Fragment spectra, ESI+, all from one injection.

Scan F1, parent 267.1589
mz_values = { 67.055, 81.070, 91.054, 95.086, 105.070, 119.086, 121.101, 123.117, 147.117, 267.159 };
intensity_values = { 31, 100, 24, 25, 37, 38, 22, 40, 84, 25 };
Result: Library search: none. Formula: undetermined. Fragments with one fitting formula: 123.117 C9H15+, 119.086 C9H11+, 105.070 C8H9+, 95.086 C7H11+, 91.054 C7H7+, 81.070 C6H9+, 67.055 C5H7+. tR 3.2 min.

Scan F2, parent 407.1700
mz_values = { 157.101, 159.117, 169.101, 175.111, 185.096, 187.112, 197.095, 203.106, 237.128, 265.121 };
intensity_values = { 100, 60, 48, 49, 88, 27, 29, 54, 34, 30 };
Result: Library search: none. Formula: undetermined. Fragments with one fitting formula: 159.117 C12H15+. tR 3.2 min.

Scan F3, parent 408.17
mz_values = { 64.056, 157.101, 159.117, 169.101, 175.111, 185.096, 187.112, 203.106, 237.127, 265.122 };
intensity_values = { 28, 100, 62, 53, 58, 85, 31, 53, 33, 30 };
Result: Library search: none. Formula: undetermined. Fragments with one fitting formula: 169.101 C13H13+, 159.117 C12H15+. tR 3.2 min.

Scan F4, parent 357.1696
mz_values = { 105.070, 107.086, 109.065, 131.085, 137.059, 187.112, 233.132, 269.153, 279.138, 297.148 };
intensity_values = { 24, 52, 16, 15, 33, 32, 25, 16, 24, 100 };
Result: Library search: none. Formula: undetermined. Fragments with one fitting formula: 131.085 C10H11+, 109.065 C7H9O+, 107.086 C8H11+, 105.070 C8H9+. tR 3.4 min.

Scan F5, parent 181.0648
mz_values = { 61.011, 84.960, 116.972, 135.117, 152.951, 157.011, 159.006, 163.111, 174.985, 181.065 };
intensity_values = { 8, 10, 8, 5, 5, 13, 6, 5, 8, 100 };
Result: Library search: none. Formula: undetermined. tR 3.6 min.

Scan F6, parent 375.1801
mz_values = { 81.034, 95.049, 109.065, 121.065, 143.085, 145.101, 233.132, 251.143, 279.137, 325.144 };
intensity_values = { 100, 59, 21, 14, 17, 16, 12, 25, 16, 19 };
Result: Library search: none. Formula: undetermined. Fragments with one fitting formula: 145.101 C11H13+, 143.085 C11H11+, 121.065 C8H9O+, 109.065 C7H9O+, 95.049 C6H7O+, 81.034 C5H5O+. tR 3.7 min.

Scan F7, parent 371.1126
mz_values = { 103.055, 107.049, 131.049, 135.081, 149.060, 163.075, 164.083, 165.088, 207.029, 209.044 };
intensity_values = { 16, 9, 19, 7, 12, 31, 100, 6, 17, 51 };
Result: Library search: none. Formula: undetermined. Fragments with one fitting formula: 135.081 C9H11O+, 107.049 C7H7O+, 103.055 C8H7+. tR 3.7 min.

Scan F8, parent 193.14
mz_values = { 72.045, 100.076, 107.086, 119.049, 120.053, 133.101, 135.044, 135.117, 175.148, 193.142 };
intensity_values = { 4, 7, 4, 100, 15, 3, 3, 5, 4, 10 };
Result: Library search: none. Formula: undetermined. tR 3.8 min.

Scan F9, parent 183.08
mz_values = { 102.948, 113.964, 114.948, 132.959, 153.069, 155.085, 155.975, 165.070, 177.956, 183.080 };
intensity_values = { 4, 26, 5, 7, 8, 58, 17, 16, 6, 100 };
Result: Reads as calcium adduct ion (CaC7H15N2O+). Confidence 0.60. tR 3.8 min.

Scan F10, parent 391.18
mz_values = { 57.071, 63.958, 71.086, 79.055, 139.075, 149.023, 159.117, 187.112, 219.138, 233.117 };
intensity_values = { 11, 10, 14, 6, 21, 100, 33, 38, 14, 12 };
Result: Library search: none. Formula: undetermined. Fragments with one fitting formula: 159.117 C12H15+, 149.023 C8H5O3+, 79.055 C6H7+, 71.086 C5H11+. tR 3.9 min.

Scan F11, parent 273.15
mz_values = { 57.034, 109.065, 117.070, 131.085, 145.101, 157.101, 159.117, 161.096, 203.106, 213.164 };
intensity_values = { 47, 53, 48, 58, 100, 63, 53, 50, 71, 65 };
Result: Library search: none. Formula: undetermined. Fragments with one fitting formula: 161.096 C11H13O+, 159.117 C12H15+, 145.101 C11H13+, 131.085 C10H11+, 117.070 C9H9+, 109.065 C7H9O+. tR 4.1 min.

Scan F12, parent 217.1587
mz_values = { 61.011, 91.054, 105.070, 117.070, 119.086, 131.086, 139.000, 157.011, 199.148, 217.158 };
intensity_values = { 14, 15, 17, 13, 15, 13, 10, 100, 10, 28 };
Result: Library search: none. Formula: undetermined. Fragments with one fitting formula: 131.086 C10H11+, 119.086 C9H11+, 117.070 C9H9+, 105.070 C8H9+, 91.054 C7H7+. tR 4.1 min.

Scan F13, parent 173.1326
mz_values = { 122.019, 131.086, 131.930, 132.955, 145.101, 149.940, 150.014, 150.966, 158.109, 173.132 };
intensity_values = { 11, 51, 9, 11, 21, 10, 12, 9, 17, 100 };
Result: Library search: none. Formula: undetermined. Fragments with one fitting formula: 145.101 C11H13+, 131.086 C10H11+. tR 4.4 min.

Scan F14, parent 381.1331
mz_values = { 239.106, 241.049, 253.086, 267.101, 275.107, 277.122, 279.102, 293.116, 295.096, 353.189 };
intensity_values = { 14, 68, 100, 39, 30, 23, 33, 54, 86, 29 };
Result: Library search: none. Formula: undetermined. tR 4.4 min.

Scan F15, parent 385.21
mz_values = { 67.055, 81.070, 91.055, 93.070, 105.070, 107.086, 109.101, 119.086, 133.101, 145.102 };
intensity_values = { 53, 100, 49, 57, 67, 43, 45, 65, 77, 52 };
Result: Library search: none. Formula: undetermined. Fragments with one fitting formula: 145.102 C11H13+, 133.101 C10H13+, 119.086 C9H11+, 109.101 C8H13+, 107.086 C8H11+, 105.070 C8H9+, 93.070 C7H9+, 91.055 C7H7+, 81.070 C6H9+, 67.055 C5H7+. tR 4.5 min.

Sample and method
Source: Euphorbiaceae
Acquired on: Q-Exactive Plus
Preparation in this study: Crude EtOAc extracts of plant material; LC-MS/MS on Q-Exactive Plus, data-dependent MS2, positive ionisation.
Setting: New Caledonia
Method: Q-Exactive Plus, ddMS2, positive mode
Material: plant crude extract
Extract: ethyl acetate
Project: New Caledonian Euphorbiaceae part2
Accession: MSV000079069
